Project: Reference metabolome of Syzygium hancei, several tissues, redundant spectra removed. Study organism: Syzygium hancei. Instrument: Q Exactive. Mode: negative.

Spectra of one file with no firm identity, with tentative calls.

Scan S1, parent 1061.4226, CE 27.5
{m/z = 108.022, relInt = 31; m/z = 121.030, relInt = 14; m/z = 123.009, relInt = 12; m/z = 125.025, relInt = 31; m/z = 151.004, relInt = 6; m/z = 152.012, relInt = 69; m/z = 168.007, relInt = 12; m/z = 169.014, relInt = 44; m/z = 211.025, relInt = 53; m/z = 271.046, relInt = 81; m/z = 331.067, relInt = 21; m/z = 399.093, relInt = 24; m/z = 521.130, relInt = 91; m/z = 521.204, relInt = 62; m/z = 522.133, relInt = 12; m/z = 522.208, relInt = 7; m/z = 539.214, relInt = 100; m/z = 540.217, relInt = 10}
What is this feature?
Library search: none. No confident formula. By mass alone: 125.025 C6H5O3-.

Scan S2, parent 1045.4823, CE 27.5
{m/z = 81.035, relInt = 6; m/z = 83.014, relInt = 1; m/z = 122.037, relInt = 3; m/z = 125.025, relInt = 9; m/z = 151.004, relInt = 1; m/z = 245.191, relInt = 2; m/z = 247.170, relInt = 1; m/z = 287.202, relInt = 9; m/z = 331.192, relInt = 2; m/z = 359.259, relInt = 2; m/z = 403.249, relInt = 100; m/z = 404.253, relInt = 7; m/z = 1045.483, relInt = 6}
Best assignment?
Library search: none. No confident formula. By mass alone: 125.025 C6H5O3-, 81.035 C5H5O-.

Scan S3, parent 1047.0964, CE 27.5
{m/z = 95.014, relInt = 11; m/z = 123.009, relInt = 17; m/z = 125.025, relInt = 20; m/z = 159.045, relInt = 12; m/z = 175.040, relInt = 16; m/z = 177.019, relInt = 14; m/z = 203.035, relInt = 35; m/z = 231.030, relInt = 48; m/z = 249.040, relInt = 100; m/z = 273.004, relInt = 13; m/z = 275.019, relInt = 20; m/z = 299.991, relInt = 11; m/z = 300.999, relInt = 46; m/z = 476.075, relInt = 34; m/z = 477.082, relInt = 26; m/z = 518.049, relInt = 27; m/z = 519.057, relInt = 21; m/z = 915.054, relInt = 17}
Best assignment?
Likely formula C46H34O30 ([M-H-H2O]-, ion C46H31O29-).
Peak formulas, by exact mass: 915.054 = C41H23O25-; 519.057 = C26H15O12-; 518.049 = C26H14O12-•; 476.075 = C25H16O10-•; 249.040 = C12H9O6-; 231.030 = C12H7O5-; 203.035 = C11H7O4-; 177.019 = C9H5O4-; 175.040 = C10H7O3-; 159.045 = C10H7O2-; 125.025 = C6H5O3-; 95.014 = C5H3O2-

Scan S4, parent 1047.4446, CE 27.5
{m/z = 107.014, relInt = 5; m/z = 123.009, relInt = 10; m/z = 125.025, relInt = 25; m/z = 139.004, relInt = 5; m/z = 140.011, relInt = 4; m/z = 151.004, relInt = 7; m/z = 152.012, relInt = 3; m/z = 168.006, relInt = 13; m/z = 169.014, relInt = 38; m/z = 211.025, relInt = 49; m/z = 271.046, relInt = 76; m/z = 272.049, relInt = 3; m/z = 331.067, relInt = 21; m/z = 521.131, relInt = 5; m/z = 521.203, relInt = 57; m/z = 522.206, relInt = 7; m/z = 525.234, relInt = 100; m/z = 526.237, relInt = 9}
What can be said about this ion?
Best ion formula, uncertain: C52H71O22-.
Peak formulas, by exact mass: 331.067 = C13H15O10-; 271.046 = C11H11O8-; 211.025 = C9H7O6-; 169.014 = C7H5O5-; 168.006 = C7H4O5-•; 125.025 = C6H5O3-

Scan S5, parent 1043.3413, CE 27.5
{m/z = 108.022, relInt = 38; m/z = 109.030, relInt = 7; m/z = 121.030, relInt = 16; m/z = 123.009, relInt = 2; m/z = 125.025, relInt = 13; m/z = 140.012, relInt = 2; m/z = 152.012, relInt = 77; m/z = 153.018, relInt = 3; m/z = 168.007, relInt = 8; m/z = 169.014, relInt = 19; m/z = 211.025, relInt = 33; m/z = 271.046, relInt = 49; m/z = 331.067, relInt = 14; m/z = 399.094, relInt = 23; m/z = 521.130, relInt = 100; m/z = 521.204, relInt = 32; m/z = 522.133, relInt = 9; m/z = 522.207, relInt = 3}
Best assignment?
Best ion formula, uncertain: C50H59O24-.
Peak formulas, by exact mass: 399.094 = C17H19O11-; 331.067 = C13H15O10-; 271.046 = C11H11O8-; 211.025 = C9H7O6-; 169.014 = C7H5O5-; 152.012 = C7H4O4-•; 125.025 = C6H5O3-; 121.030 = C7H5O2-; 109.030 = C6H5O2-; 108.022 = C6H4O2-•

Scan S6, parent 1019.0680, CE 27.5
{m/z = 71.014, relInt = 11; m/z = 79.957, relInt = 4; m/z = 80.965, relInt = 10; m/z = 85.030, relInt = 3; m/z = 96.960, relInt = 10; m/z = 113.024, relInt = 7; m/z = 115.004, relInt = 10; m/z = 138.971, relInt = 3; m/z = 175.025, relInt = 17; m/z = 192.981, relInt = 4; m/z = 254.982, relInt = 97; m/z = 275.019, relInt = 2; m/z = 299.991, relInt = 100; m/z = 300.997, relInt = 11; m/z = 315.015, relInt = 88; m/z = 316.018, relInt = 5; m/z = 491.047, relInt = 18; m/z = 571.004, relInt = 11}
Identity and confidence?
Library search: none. No confident formula. By mass alone: 115.004 C4H3O4-, 113.024 C5H5O3-, 71.014 C3H3O2-.

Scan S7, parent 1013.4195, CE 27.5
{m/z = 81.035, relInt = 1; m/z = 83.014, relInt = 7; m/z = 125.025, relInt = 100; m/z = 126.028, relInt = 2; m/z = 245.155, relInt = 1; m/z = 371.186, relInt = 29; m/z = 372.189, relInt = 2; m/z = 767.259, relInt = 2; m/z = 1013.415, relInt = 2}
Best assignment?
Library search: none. No confident formula. By mass alone: 125.025 C6H5O3-, 83.014 C4H3O2-.

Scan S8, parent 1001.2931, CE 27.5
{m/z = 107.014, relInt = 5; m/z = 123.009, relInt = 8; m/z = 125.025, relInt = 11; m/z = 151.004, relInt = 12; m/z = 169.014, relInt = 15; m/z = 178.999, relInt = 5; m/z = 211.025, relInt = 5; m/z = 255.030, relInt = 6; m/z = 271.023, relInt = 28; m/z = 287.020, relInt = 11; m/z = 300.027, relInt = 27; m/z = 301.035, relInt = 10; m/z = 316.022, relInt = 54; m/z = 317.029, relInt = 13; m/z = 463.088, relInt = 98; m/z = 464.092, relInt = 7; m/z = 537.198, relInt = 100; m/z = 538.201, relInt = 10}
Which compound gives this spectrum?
Best ion formula, uncertain: C47H53O24-.
Peak formulas, by exact mass: 463.088 = C21H19O12-; 316.022 = C15H8O8-•; 300.027 = C15H8O7-•; 211.025 = C9H7O6-; 169.014 = C7H5O5-; 125.025 = C6H5O3-

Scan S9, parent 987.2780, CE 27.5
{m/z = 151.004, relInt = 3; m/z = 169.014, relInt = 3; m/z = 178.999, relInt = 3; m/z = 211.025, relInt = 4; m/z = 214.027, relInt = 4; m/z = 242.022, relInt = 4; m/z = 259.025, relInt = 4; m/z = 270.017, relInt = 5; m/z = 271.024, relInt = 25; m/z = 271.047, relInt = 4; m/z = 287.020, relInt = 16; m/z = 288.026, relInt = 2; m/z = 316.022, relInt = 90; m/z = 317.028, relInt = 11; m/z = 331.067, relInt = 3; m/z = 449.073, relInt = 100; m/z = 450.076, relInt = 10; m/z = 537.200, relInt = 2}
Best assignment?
Best ion formula, uncertain: C46H51O24-.
Peak formulas, by exact mass: 449.073 = C20H17O12-; 316.022 = C15H8O8-•; 271.047 = C11H11O8-; 211.025 = C9H7O6-

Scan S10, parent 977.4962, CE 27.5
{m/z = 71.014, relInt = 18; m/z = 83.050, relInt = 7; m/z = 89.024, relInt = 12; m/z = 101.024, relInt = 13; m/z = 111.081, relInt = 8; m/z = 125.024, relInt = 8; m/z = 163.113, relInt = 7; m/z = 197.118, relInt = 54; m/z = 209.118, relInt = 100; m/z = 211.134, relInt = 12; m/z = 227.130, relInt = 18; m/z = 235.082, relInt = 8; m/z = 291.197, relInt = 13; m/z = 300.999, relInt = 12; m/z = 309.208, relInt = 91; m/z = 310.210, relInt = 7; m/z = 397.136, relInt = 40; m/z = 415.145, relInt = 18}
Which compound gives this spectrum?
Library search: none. No confident formula. By mass alone: 163.113 C11H15O-, 125.024 C6H5O3-, 101.024 C4H5O3-, 89.024 C3H5O3-, 83.050 C5H7O-, 71.014 C3H3O2-.

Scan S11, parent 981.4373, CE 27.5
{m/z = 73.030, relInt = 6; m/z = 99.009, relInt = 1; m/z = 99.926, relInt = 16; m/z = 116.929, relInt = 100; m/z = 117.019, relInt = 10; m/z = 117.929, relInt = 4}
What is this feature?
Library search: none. No confident formula. By mass alone: 117.019 C4H5O4-, 73.030 C3H5O2-.

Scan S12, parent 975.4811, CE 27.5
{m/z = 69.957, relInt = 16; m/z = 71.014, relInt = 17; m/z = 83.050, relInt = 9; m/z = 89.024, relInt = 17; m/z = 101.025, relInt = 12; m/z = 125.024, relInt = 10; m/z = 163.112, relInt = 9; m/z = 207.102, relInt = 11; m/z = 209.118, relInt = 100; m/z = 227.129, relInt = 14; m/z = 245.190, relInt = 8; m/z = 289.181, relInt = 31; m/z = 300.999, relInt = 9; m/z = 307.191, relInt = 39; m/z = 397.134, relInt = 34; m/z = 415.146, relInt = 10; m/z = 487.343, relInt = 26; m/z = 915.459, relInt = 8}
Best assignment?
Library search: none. No confident formula. By mass alone: 125.024 C6H5O3-, 101.025 C4H5O3-, 89.024 C3H5O3-, 83.050 C5H7O-, 71.014 C3H3O2-. Possible markers: 89.024 (lactate).

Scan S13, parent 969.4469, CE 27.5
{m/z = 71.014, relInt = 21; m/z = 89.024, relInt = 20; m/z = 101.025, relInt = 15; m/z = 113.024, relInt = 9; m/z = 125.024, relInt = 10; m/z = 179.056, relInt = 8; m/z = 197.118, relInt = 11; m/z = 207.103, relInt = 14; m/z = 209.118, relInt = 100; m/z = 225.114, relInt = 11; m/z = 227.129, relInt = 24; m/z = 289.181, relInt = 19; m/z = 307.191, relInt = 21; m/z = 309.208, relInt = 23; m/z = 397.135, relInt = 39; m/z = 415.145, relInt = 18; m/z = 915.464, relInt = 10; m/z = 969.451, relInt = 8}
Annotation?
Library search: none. No confident formula. By mass alone: 125.024 C6H5O3-, 113.024 C5H5O3-, 101.025 C4H5O3-, 89.024 C3H5O3-, 71.014 C3H3O2-. Possible markers: 89.024 (lactate).

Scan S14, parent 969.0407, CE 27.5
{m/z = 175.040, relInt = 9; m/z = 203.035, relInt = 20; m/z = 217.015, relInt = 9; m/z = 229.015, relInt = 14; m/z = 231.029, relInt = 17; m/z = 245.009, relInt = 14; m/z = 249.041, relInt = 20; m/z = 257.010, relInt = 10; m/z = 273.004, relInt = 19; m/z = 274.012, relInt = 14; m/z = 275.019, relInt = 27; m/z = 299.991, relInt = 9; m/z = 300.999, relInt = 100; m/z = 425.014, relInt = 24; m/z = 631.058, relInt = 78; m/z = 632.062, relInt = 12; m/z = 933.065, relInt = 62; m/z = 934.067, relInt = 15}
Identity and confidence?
Best ion formula, uncertain: C41H26ClO26-.
Peak formulas, by exact mass: 933.065 = C41H25O26-; 249.041 = C12H9O6-; 203.035 = C11H7O4-; 175.040 = C10H7O3-

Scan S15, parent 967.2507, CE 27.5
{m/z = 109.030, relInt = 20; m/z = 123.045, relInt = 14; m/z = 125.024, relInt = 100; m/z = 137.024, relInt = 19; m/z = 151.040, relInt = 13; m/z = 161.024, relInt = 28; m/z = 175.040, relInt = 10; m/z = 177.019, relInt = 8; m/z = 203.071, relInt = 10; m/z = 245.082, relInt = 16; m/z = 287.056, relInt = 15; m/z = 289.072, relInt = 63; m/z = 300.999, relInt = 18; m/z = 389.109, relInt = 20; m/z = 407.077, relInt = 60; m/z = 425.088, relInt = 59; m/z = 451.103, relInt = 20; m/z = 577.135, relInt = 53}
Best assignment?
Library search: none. No confident formula. By mass alone: 137.024 C7H5O3-, 125.024 C6H5O3-, 123.045 C7H7O2-, 109.030 C6H5O2-. Possible markers: 137.024 (hydroxybenzoate).

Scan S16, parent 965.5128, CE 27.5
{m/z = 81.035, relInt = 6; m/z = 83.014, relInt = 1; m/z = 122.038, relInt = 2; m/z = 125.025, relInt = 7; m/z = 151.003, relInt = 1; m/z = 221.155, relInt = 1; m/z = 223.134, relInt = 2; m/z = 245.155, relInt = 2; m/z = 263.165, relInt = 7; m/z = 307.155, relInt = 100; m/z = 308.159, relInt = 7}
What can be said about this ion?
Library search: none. No confident formula. By mass alone: 125.025 C6H5O3-, 81.035 C5H5O-.

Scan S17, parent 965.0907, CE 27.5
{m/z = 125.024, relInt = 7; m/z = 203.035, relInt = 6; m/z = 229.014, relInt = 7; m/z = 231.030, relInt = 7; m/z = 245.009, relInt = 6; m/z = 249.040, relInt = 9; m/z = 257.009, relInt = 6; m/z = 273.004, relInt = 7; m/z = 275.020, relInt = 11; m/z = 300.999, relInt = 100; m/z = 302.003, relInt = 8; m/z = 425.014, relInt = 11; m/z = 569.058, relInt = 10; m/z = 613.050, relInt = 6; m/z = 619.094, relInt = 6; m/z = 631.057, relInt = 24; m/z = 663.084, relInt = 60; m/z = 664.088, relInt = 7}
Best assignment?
Best ion formula, uncertain: C42H29O27-. Class: Tannins.
Peak formulas, by exact mass: 631.057 = C27H19O18-; 569.058 = C26H17O15-; 275.020 = C13H7O7-; 231.030 = C12H7O5-; 203.035 = C11H7O4-; 125.024 = C6H5O3-

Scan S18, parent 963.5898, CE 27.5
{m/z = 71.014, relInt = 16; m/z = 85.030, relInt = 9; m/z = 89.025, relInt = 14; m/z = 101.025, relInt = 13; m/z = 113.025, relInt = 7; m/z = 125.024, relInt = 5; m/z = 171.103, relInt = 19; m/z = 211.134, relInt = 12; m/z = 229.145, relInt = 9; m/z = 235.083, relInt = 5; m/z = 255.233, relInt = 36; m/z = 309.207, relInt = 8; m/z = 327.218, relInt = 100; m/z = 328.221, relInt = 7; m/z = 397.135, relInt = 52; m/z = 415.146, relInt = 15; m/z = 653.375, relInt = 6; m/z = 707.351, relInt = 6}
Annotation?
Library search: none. No confident formula. By mass alone: 171.103 C9H15O3-, 113.025 C5H5O3-, 101.025 C4H5O3-, 89.025 C3H5O3-, 85.030 C4H5O2-, 71.014 C3H3O2-.

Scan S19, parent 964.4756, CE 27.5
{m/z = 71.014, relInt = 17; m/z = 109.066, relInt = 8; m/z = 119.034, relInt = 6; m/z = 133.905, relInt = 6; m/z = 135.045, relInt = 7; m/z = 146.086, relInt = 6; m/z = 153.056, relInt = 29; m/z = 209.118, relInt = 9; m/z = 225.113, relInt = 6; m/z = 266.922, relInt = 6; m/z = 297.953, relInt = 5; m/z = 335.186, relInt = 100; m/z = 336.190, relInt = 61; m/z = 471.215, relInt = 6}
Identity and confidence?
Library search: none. No confident formula. By mass alone: 153.056 C8H9O3-, 109.066 C7H9O-, 71.014 C3H3O2-.

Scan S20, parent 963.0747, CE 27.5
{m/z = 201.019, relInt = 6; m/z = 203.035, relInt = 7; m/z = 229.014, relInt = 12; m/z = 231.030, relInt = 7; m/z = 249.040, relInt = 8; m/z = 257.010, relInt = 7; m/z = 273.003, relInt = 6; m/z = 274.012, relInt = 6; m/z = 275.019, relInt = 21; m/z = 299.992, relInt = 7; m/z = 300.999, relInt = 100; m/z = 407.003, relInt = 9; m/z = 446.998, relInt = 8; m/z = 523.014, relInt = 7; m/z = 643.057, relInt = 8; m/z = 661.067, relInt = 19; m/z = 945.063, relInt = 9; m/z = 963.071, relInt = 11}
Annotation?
Likely formula C42H28O27 ([M-H]-, ion C42H27O27-).
Ranked candidates for C42H28O27 [M-H]-: 0.15 O=C(OC1OC2COC(=O)c3cc(O)c(O)c(O)c3-c3cc(c(O)c(O)c3O)C(=O)C34OC2C(O3)C1OC(=O)c1cc(O)c(O)c2c1C1C(=CC(=O)C(O)(O)C1(O)O2)C4=O)c1cc(O)c(O)c(O)c1; 0.85 not listed
Peak formulas, by exact mass: 963.071 = C42H27O27- (precursor); 945.063 = C42H25O26-; 275.019 = C13H7O7-; 231.030 = C12H7O5-; 203.035 = C11H7O4-

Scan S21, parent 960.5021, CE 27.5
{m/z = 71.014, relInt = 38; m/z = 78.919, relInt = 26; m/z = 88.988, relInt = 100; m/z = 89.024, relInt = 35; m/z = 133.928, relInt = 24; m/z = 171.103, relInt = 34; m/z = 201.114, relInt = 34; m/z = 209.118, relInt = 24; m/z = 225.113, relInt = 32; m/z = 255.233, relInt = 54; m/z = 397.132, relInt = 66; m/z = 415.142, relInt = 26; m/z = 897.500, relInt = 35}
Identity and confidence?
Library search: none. No confident formula. By mass alone: 171.103 C9H15O3-, 89.024 C3H5O3-, 71.014 C3H3O2-. Possible markers: 89.024 (lactate).

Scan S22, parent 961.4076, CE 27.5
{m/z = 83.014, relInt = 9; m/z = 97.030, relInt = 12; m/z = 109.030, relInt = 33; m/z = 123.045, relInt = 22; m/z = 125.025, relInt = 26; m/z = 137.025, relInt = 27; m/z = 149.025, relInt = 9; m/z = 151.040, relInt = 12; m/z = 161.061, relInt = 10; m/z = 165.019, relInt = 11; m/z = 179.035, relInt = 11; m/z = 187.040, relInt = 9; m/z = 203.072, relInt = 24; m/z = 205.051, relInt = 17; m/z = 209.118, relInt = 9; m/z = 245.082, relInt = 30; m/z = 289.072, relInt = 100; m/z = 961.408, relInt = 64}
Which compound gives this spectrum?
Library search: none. No confident formula. By mass alone: 165.019 C8H5O4-, 125.025 C6H5O3-, 123.045 C7H7O2-, 109.030 C6H5O2-, 97.030 C5H5O2-, 83.014 C4H3O2-.

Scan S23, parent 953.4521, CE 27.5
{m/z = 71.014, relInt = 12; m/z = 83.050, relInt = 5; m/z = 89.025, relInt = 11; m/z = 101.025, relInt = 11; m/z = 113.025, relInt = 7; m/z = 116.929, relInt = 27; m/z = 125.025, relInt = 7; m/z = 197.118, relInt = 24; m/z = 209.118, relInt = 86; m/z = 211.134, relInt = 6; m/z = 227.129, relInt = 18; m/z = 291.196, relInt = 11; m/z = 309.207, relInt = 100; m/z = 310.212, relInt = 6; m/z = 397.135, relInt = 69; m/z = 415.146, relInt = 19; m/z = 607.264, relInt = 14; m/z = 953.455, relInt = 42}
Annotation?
Best ion formula, uncertain: C45H74ClO19-.
Peak formulas, by exact mass: 953.455 = C45H74ClO19- (precursor); 607.264 = C27H43O15-; 415.146 = C15H27O13-; 397.135 = C15H25O12-; 309.207 = C18H29O4-; 227.129 = C12H19O4-; 211.134 = C12H19O3-; 209.118 = C12H17O3-; 197.118 = C11H17O3-; 125.025 = C6H5O3-; 113.025 = C5H5O3-; 101.025 = C4H5O3-; 89.025 = C3H5O3-; 83.050 = C5H7O-; 71.014 = C3H3O2-

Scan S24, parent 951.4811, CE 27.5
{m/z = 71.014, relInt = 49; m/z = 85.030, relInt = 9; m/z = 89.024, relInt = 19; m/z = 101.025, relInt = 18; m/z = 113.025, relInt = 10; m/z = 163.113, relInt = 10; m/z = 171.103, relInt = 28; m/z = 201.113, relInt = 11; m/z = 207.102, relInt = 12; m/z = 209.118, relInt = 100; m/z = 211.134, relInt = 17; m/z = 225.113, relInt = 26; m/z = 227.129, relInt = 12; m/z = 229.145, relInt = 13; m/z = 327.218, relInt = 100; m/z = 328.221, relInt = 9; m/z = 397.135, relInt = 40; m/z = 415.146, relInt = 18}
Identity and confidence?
Best ion formula, uncertain: C45H75O21-.
Peak formulas, by exact mass: 415.146 = C15H27O13-; 397.135 = C15H25O12-; 327.218 = C18H31O5-; 229.145 = C12H21O4-; 227.129 = C12H19O4-; 225.113 = C12H17O4-; 211.134 = C12H19O3-; 209.118 = C12H17O3-; 207.102 = C12H15O3-; 201.113 = C10H17O4-; 171.103 = C9H15O3-; 163.113 = C11H15O-; 113.025 = C5H5O3-; 101.025 = C4H5O3-; 89.024 = C3H5O3-; 85.030 = C4H5O2-; 71.014 = C3H3O2-

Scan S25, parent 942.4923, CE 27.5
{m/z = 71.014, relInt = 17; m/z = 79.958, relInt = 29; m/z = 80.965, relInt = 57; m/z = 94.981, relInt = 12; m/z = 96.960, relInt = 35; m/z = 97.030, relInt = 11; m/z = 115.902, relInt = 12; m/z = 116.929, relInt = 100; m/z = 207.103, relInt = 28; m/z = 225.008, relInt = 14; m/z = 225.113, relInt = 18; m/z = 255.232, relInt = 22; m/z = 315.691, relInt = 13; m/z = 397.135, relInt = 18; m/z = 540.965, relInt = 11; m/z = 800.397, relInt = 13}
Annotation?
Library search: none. No confident formula. By mass alone: 97.030 C5H5O2-, 71.014 C3H3O2-.
